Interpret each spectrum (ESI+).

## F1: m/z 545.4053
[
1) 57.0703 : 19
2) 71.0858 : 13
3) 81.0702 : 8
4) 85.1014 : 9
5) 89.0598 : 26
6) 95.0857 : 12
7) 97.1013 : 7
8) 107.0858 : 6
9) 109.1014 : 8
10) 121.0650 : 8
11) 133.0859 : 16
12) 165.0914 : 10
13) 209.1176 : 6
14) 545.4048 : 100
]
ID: Fragments with one fitting formula: 109.1014 C8H13+, 107.0858 C8H11+, 97.1013 C7H13+, 95.0857 C7H11+, 89.0598 C4H9O2+, 85.1014 C6H13+, 81.0702 C6H9+, 71.0858 C5H11+, 57.0703 C4H9+. Elutes at 5.0 min.

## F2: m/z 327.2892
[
1) 57.0704 : 50 C4H9+
2) 67.0546 : 21 C5H7+
3) 69.0702 : 52 C5H9+
4) 71.0859 : 25 C5H11+
5) 73.0287 : 23 C3H5O2+
6) 81.0701 : 37 C6H9+
7) 83.0857 : 55 C6H11+
8) 89.0598 : 100
9) 95.0856 : 49 C7H11+
10) 97.1013 : 68 C7H13+
11) 109.1012 : 40 C8H13+
12) 111.1170 : 33 C8H15+
13) 133.0860 : 65
14) 283.1754 : 25
]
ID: Tentatively the lipid FA 20:1;O (C20H38O3, [M+H]+). Elutes at 5.0 min.

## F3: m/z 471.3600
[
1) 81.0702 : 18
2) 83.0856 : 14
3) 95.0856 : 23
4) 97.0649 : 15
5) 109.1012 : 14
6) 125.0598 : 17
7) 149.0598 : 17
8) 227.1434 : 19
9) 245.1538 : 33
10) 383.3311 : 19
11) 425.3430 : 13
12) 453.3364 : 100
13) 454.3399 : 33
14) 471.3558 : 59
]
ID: Fragments with one fitting formula: 109.1012 C8H13+, 95.0856 C7H11+, 83.0856 C6H11+, 81.0702 C6H9+. Elutes at 5.0 min.

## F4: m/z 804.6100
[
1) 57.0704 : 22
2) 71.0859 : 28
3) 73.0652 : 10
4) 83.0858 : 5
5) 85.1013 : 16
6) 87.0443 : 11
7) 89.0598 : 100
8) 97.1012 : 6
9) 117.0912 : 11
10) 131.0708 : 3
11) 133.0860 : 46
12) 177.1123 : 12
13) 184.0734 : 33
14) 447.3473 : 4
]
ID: Fragments with one fitting formula: 97.1012 C7H13+, 89.0598 C4H9O2+, 87.0443 C4H7O2+, 85.1013 C6H13+, 73.0652 C4H9O+, 71.0859 C5H11+, 57.0704 C4H9+. Elutes at 5.0 min.

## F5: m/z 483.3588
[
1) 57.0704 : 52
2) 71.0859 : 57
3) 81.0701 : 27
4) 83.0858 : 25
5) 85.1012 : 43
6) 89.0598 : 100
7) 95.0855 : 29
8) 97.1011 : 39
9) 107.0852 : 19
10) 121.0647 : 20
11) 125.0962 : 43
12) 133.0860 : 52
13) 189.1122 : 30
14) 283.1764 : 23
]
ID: Fragments with one fitting formula: 107.0852 C8H11+, 97.1011 C7H13+, 95.0855 C7H11+, 89.0598 C4H9O2+, 85.1012 C6H13+, 83.0858 C6H11+, 81.0701 C6H9+, 71.0859 C5H11+, 57.0704 C4H9+. Elutes at 5.0 min.

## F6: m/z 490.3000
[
1) 57.0704 : 54 C4H9+
2) 97.1013 : 48 C7H13+
3) 113.0233 : 84 C5H5O3+
4) 125.0961 : 54 C8H13O+
5) 185.0081 : 40 C7H5O6+
6) 189.1121 : 55 C9H17O4+
7) 203.0185 : 42 C7H7O7+
8) 213.0033 : 44 C8H5O7+
9) 227.1279 : 100 C12H19O4+
10) 231.0138 : 46 C8H7O8+
11) 245.1385 : 50 C12H21O5+
12) 285.2417 : 63 C17H33O3+
13) 449.3038 : 34
14) 455.3361 : 74
]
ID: Best ion formula, uncertain: C24H44NO9+. Elutes at 5.0 min.

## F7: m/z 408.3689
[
1) 57.0704 : 34 C4H9+
2) 71.0859 : 39 C5H11+
3) 85.1013 : 25 C6H13+
4) 89.0598 : 100
5) 90.0631 : 4
6) 107.0703 : 8 C4H11O3+
7) 133.0859 : 47
8) 134.0893 : 3
9) 151.0966 : 8 C6H15O4+
10) 177.1122 : 10
11) 195.1227 : 61 C8H19O5+
12) 196.1262 : 5
13) 391.3420 : 26 C22H47O5+ (NH3 lost)
14) 392.3452 : 6
]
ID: [M+NH4]+ of C22H46O5; a weak lead is 2-[2-[2-(2-tetradecoxyethoxy)ethoxy]ethoxy]ethanol, CCCCCCCCCCCCCCOCCOCCOCCOCCO or something close to it. Elutes at 5.0 min.
Ranked candidates for C22H46O5 [M+NH4]+: 2-[2-[2-(2-tetradecoxyethoxy)ethoxy]ethoxy]ethanol, CCCCCCCCCCCCCCOCCOCCOCCOCCO: 0.69; not listed: 0.31

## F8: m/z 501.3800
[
1) 57.0704 : 16 C4H9+
2) 59.0609 : 9
3) 71.0860 : 11 C5H11+
4) 81.0701 : 9 C6H9+
5) 89.0598 : 22
6) 121.0647 : 14 C8H9O+
7) 125.0962 : 10 C8H13O+
8) 133.0858 : 13
9) 165.0912 : 9 C10H13O2+
10) 227.1279 : 12 C12H19O4+
11) 245.1382 : 17 C12H21O5+
12) 315.1802 : 17
13) 467.3365 : 10
14) 501.3769 : 100 C26H54NaO7+ precursor
]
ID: Best ion formula, uncertain: C26H54NaO7+. This ion alone may not settle the call. Elutes at 5.0 min.

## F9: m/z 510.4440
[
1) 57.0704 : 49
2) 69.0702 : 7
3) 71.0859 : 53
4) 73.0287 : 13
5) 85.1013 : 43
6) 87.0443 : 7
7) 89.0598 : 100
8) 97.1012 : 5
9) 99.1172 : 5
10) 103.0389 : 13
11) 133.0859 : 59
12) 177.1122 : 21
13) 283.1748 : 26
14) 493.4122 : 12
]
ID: Fragments with one fitting formula: 103.0389 C4H7O3+, 89.0598 C4H9O2+, 87.0443 C4H7O2+, 85.1013 C6H13+, 73.0287 C3H5O2+, 71.0859 C5H11+, 69.0702 C5H9+, 57.0704 C4H9+. Elutes at 5.0 min.

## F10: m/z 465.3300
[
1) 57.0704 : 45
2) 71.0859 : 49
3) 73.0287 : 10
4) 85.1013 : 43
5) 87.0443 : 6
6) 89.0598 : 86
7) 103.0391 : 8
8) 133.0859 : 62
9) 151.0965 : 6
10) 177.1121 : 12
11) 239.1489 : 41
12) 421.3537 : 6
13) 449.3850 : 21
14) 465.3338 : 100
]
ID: Fragments with one fitting formula: 103.0391 C4H7O3+, 89.0598 C4H9O2+, 87.0443 C4H7O2+, 85.1013 C6H13+, 73.0287 C3H5O2+, 71.0859 C5H11+, 57.0704 C4H9+. Elutes at 5.0 min.

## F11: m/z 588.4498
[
1) 57.0704 : 39 C4H9+
2) 71.0858 : 30 C5H11+
3) 85.1013 : 20 C6H13+
4) 87.0442 : 11 C4H7O2+
5) 89.0598 : 100
6) 121.0648 : 36 C8H9O+
7) 133.0859 : 71
8) 147.0806 : 8 C10H11O+
9) 165.0911 : 23 C10H13O2+
10) 177.1122 : 16
11) 209.1171 : 11 C12H17O3+
12) 289.2522 : 16 C20H33O+
13) 333.2786 : 20
14) 403.2332 : 15 C20H35O8+ (C12H27N lost)
]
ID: [M+NH4]+ of C32H58O8; a weak lead is CCCCCCCCCCCCc1ccc(OCCOCCOCCOCCOCCOCCOCCO)cc1 or something close to it. Elutes at 5.0 min.
Ranked candidates for C32H58O8 [M+NH4]+: CCCCCCCCCCCCc1ccc(OCCOCCOCCOCCOCCOCCOCCO)cc1: 0.09; CCCCCCCCCCC(C)c1ccc(OCCOCCOCCOCCOCCOCCOCCO)cc1 (in silico): 0.03; not listed: 0.88

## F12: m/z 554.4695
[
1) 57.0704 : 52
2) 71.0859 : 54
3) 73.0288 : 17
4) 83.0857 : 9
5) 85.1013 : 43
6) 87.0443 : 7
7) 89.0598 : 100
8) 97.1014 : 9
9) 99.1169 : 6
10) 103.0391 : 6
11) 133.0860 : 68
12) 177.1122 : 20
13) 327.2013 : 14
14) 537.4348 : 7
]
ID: Fragments with one fitting formula: 103.0391 C4H7O3+, 99.1169 C7H15+, 97.1014 C7H13+, 89.0598 C4H9O2+, 87.0443 C4H7O2+, 85.1013 C6H13+, 83.0857 C6H11+, 73.0288 C3H5O2+, 71.0859 C5H11+, 57.0704 C4H9+. Elutes at 5.0 min.

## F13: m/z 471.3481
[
1) 57.0704 : 16 C4H9+
2) 69.0703 : 17 C5H9+
3) 71.0859 : 16 C5H11+
4) 81.0700 : 23 C6H9+
5) 83.0857 : 17 C6H11+
6) 95.0856 : 34 C7H11+
7) 97.0649 : 16 C6H9O+
8) 97.1013 : 16 C7H13+
9) 109.1015 : 28 C8H13+
10) 121.1010 : 17 C9H13+
11) 143.0699 : 19 C7H11O3+
12) 425.3423 : 16 C29H45O2+ (CH2O2 lost)
13) 453.3368 : 100 C30H45O3+ (H2O lost)
14) 454.3411 : 29
]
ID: Composition C30H47O4+; not identified further. A better scan would help confirm this. Elutes at 5.0 min.

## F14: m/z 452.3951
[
1) 57.0704 : 29 C4H9+
2) 71.0859 : 33 C5H11+
3) 85.1013 : 22 C6H13+
4) 89.0598 : 100
5) 90.0631 : 4
6) 133.0859 : 59
7) 134.0893 : 4
8) 151.0966 : 5 C6H15O4+
9) 177.1122 : 11
10) 195.1231 : 4
11) 239.1489 : 36 C10H23O6+
12) 240.1525 : 4
13) 435.3685 : 16 C24H51O6+ (NH3 lost)
14) 436.3714 : 5
]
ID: [M+NH4]+ of C24H50O6; a weak lead is CCCCCCCCCCCCCCOCCOCCOCCOCCOCCO or something close to it. Elutes at 5.0 min.
Ranked candidates for C24H50O6 [M+NH4]+: CCCCCCCCCCCCCCOCCOCCOCCOCCOCCO: 0.55; not listed: 0.45

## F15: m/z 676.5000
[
1) 57.0704 : 37 C4H9+
2) 71.0859 : 31 C5H11+
3) 82.9452 : 13
4) 85.1014 : 19 C6H13+
5) 87.0442 : 16 C4H7O2+
6) 89.0598 : 100
7) 95.0855 : 8 C7H11+
8) 121.0648 : 18 C8H9O+
9) 133.0859 : 59
10) 147.0805 : 10 C10H11O+
11) 165.0907 : 8 C10H13O2+
12) 177.1124 : 18
13) 289.2534 : 13 C20H33O+
14) 333.2780 : 20 C22H37O2+
]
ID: [M+NH4]+ of C36H66O10; a weak lead is CCCCCCCCCCCCc1ccc(OCCOCCOCCOCCOCCOCCOCCOCCOCCO)cc1 or something close to it. Elutes at 5.0 min.
Ranked candidates for C36H66O10 [M+NH4]+: CCCCCCCCCCCCc1ccc(OCCOCCOCCOCCOCCOCCOCCOCCOCCO)cc1: 0.31; not listed: 0.69

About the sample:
Organism: Homo sapiens
Instrument: Q Exactive
Sample metadata: method: C18 reverse phase, positive ESI, Q Exactive; material: feces; extract: ethanol-water (9:1); time: day 1
